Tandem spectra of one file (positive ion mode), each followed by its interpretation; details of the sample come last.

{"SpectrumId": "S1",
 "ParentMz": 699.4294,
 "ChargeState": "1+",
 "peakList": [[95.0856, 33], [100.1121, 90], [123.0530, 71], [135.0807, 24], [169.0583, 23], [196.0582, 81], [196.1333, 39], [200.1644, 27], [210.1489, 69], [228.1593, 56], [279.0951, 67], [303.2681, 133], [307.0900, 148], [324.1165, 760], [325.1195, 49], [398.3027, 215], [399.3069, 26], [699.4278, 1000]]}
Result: Ion formula probably C36H60N4NaO8+. This ion alone may not settle the call. RT = 7.1 min

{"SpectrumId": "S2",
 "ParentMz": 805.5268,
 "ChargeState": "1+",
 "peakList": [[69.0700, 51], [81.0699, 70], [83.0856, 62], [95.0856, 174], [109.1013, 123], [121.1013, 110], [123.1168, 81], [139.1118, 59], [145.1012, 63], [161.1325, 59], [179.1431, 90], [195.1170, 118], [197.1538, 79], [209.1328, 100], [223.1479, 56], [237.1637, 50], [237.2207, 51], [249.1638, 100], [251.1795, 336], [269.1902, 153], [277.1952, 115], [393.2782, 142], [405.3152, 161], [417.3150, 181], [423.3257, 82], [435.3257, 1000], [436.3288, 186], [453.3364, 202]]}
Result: Low-mass fragments fit 121.1013 C9H13+, 109.1013 C8H13+, 95.0856 C7H11+. RT = 7.6 min

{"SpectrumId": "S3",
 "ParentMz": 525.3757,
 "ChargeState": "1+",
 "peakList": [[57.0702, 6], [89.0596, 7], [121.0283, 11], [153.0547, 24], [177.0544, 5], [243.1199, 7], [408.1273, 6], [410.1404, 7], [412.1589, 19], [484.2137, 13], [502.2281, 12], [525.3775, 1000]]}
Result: Likely formula C28H54O7 ([M+Na]+, ion C28H54NaO7+). This ion alone may not settle the call. RT = 8.5 min

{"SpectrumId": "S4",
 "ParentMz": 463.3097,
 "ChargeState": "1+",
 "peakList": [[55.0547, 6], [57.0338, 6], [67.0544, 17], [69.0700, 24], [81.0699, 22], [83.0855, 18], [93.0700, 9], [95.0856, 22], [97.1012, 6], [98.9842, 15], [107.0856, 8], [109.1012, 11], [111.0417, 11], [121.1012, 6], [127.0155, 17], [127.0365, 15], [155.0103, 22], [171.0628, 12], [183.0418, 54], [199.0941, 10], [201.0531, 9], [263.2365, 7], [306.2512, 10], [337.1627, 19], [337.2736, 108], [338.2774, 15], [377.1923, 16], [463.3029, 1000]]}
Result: Low-mass fragments fit 95.0856 C7H11+, 81.0699 C6H9+, 69.0700 C5H9+. RT = 7.1 min

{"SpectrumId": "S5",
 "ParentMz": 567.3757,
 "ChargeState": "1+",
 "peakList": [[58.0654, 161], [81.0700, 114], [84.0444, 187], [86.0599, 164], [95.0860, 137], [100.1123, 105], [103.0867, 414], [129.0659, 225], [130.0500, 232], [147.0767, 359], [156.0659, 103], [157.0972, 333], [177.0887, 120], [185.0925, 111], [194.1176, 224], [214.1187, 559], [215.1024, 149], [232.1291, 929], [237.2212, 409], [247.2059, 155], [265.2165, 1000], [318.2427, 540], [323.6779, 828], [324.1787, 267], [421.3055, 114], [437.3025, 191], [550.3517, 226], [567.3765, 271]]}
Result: Likely formula C29H50N4O7 ([M+H]+, ion C29H51N4O7+). Class: Peptidomimetics. RT = 6.0 min

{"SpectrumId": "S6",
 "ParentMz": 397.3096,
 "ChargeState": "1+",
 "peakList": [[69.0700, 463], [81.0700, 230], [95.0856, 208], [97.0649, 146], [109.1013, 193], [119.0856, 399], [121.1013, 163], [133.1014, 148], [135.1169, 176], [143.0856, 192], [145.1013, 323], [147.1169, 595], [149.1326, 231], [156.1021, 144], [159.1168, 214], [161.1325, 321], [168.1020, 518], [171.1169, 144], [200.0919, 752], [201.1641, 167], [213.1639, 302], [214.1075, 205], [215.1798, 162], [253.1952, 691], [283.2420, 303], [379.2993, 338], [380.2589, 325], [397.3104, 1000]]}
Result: The ion is C27H41O2+. RT = 8.2 min.
Ranked candidates: diosgenin, CC1CCC2(OC1)OC1CC3C4CC=C5CC(O)CCC5(C)C4CCC3(C)C1C2C as [M+H-H2O]+ 0.24; Spirosta-3,5-diene, CC1CCC2(OC1)OC1CC3C4CC=C5C=CCCC5(C)C4CCC3(C)C1C2C as [M+H]+ 0.07; C=C1C2CC3C(CCC4CC(O)CCC43C)C2CC2OC3(CCC(C)CO3)C(C)C12 as [M+H-H2O]+ 0.04; Chlorogenin, CC1CCC2(OC1)OC1CC3C4CC(O)C5CC(O)CCC5(C)C4CCC3(C)C1C2C as [M+H-2H2O]+ 0.04; none of these 0.61

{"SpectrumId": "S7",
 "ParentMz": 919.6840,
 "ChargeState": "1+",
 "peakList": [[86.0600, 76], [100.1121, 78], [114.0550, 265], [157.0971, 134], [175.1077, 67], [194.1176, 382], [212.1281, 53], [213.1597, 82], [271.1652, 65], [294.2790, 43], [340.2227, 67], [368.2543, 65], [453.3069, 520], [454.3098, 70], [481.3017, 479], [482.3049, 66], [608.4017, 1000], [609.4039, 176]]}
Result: Low-mass fragments fit 157.0971 C7H13N2O2+, 114.0550 C5H8NO2+, 100.1121 C6H14N+. RT = 6.0 min

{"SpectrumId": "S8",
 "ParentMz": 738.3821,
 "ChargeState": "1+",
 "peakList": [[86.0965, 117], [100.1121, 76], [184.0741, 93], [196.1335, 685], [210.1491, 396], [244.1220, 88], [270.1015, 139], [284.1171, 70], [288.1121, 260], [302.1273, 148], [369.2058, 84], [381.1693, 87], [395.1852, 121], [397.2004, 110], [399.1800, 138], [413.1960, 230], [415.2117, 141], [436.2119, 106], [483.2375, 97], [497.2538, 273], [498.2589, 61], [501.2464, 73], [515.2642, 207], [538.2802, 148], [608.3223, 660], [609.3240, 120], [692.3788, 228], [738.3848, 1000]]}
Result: Formula candidates: C39H57NNaO11+ (97% of fragment height). Precursor loses CH2O2 to 692.3788. Low-mass fragments fit 100.1121 C6H14N+, 86.0965 C5H12N+. RT = 7.6 min

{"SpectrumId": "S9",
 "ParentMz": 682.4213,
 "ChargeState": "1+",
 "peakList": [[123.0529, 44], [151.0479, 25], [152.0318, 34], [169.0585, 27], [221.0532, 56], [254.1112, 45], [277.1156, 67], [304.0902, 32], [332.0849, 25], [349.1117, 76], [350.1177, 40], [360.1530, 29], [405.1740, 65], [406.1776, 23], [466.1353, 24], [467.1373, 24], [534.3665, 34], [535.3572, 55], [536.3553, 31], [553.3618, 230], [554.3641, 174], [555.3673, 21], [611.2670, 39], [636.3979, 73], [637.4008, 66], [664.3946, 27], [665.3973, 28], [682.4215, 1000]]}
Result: Likely formula C36H58N4O7 ([M+Na]+, ion C36H58N4NaO7+). What was isolated is the M+1 isotope of that ion. RT = 7.0 min

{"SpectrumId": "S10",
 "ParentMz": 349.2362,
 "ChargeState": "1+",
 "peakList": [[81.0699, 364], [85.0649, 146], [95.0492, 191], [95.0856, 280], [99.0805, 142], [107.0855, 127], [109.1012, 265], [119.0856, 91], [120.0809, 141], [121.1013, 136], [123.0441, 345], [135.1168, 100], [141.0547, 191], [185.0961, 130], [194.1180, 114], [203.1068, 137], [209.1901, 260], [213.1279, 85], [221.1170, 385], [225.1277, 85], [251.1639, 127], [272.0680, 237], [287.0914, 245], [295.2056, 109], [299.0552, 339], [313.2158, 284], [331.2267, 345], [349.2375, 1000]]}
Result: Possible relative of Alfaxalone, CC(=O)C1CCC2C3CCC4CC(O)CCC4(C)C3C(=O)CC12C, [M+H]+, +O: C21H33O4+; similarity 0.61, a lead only. Formula candidates: C21H33O4+ (80% of fragment height). Precursor loses H2O to 331.2267, 2 H2O to 313.2158, 3 H2O to 295.2056. Low-mass fragments fit 123.0441 C7H7O2+, 95.0856 C7H11+, 81.0699 C6H9+. RT = 4.9 min

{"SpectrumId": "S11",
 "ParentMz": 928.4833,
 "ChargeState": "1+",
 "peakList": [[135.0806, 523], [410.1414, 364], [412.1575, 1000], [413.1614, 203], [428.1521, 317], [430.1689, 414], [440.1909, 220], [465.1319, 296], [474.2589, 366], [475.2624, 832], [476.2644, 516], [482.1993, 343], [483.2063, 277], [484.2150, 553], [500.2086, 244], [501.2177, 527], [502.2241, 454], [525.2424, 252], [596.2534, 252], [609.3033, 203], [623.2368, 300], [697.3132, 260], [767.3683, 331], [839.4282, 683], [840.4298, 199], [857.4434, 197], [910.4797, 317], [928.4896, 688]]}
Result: Low-mass fragments fit 135.0806 C9H11O+. RT = 8.2 min

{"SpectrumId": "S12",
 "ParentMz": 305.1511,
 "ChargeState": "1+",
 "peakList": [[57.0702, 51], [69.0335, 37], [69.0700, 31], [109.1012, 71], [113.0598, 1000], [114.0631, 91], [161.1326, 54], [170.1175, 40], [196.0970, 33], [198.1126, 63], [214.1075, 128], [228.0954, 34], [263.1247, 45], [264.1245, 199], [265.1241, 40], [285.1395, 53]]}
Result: Low-mass fragments fit 161.1326 C12H17+, 113.0598 C6H9O2+, 109.1012 C8H13+. RT = 7.9 min

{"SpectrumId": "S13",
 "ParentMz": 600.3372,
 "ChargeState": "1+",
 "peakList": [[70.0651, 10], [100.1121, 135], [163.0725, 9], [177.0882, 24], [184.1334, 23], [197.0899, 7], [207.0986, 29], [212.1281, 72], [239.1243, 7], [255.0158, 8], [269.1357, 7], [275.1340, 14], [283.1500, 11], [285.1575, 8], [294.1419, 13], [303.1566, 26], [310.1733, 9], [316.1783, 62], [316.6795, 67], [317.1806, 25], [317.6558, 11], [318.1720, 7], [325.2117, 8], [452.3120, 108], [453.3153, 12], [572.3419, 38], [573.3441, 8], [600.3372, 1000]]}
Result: [M+Na]+ of C29H47N5O7; a weak lead is destruxin A, C=CCC1OC(=O)CCNC(=O)C(C)N(C)C(=O)C(C(C)C)N(C)C(=O)C(C(C)CC)NC(=O)C2CCCN2C1=O or something close to it. RT = 5.0 min

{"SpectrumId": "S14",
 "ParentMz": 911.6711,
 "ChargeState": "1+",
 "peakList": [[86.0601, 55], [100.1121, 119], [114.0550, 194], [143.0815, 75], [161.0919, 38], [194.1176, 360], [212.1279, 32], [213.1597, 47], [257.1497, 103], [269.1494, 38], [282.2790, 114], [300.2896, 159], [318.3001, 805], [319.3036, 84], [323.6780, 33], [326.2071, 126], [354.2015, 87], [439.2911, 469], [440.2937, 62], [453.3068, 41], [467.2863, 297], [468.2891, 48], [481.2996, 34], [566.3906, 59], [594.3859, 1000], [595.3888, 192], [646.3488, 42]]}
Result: Low-mass fragments fit 143.0815 C6H11N2O2+, 114.0550 C5H8NO2+, 100.1121 C6H14N+. RT = 5.9 min

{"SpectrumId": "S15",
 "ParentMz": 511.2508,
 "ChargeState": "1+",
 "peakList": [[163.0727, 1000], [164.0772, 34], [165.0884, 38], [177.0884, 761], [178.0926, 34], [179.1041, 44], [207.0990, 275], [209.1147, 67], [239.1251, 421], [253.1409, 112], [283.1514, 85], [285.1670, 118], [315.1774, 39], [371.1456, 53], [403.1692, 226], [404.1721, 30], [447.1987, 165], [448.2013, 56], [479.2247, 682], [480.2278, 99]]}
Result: Precursor loses CH4O to 479.2247. RT = 4.7 min

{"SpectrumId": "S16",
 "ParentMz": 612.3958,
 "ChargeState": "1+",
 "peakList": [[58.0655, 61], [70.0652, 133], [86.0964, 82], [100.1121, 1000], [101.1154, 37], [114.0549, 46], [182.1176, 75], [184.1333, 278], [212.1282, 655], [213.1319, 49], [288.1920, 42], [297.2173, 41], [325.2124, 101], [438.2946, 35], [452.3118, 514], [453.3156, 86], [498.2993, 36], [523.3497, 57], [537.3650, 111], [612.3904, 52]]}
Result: Precursor loses C2H5NO2 to 537.3650. Low-mass fragments fit 100.1121 C6H14N+, 86.0964 C5H12N+, 70.0652 C4H8N+. RT = 4.6 min

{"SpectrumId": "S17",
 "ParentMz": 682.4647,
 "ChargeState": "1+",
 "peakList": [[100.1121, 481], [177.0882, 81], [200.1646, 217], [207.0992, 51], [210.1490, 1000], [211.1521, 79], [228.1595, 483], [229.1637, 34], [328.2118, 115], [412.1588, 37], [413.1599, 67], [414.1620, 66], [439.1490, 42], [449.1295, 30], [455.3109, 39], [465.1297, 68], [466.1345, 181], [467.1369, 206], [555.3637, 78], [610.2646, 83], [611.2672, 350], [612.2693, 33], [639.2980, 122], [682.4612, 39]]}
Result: Likely Enniatin A, CCC(C)C1C(=O)OC(C(C)C)C(=O)N(C)C(C(C)CC)C(=O)OC(C(C)C)C(=O)N(C)C(C(C)CC)C(=O)OC(C(C)C)C(=O)N1C or a close isomer (C36H63N3O9, [M+H]+). Class: Peptidomimetics. RT = 8.7 min.
Ranked candidates for C36H63N3O9 [M+H]+: Enniatin A, CCC(C)C1C(=O)OC(C(C)C)C(=O)N(C)C(C(C)CC)C(=O)OC(C(C)C)C(=O)N(C)C(C(C)CC)C(=O)OC(C(C)C)C(=O)N1C 0.70; none of these 0.30

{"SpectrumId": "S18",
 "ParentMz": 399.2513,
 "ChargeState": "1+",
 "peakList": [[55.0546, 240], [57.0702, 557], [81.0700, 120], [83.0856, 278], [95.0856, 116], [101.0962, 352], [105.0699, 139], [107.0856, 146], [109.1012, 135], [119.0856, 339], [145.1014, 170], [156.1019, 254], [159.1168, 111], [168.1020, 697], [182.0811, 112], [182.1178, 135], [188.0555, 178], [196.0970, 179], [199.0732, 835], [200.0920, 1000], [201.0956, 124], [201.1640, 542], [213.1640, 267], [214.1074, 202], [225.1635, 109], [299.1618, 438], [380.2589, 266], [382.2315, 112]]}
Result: Ion formula probably C18H40O7P+. RT = 6.7 min

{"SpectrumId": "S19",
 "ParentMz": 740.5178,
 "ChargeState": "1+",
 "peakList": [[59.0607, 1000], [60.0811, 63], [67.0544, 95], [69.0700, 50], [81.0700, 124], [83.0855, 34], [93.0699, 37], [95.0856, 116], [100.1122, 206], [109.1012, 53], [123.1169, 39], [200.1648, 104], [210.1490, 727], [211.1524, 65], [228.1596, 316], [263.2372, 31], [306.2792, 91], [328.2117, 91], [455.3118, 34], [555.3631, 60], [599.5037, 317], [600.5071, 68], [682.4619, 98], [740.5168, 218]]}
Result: Ion formula probably C38H70N5O9+. This ion alone may not settle the call. RT = 8.1 min

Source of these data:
Sample origin: Alternaria
MS platform: Q Exactive
Sample: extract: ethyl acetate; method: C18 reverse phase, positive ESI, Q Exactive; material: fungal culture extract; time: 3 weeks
Dataset: Chemical and Genetic Fungal Diversity
Keywords: LCMS, ALTERNARIA
